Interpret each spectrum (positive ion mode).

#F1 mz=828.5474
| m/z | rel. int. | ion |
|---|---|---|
| 146.985 | 12 | C4H4O4P+ |
| 184.071 | 100 |  |
| 208.005 | 7 |  |
| 360.891 | 5 |  |
| 461.180 | 4 |  |
| 519.201 | 5 |  |
| 534.369 | 5 | C31H53NO4P+ |
| 600.509 | 5 |  |
| 645.474 | 6 |  |
| 646.488 | 5 |  |
| 647.504 | 9 |  |
| 828.546 | 10 | C48H79NO8P+ precursor |
Annotation: Ion formula probably C48H79NO8P+. A better scan would help confirm this. (p = 0.76). It comes off at 7.3 min.

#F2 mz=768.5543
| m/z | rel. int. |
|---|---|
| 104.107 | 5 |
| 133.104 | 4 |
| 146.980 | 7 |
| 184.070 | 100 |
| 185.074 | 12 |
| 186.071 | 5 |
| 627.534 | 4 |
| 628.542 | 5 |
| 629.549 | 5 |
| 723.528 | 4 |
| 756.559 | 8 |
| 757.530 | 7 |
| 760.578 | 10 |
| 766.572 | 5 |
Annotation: Ion formula C43H79NO8P+; adduct and structure open. It comes off at 8.2 min.

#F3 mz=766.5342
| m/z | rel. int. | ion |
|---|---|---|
| 125.001 | 4 |  |
| 146.980 | 8 |  |
| 153.126 | 2 |  |
| 164.010 | 5 | C4H7NO4P+ |
| 184.033 | 3 |  |
| 184.072 | 100 |  |
| 185.075 | 27 |  |
| 186.076 | 18 |  |
| 337.284 | 2 |  |
| 599.506 | 2 |  |
| 626.515 | 2 |  |
| 627.532 | 3 |  |
| 752.488 | 2 |  |
| 759.589 | 2 |  |
Annotation: Likely formula C43H76NO8P ([M+H]+, ion C43H77NO8P+). (p = 0.78). It comes off at 8.0 min.

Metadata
MS platform: maXis
Study design: Blood samples from antibiotic-treated mice were profiled by mass spectrometry.
Run type: blank
Method: maXis qTOF
Study: Antibiotic Mice blood 2.11.19
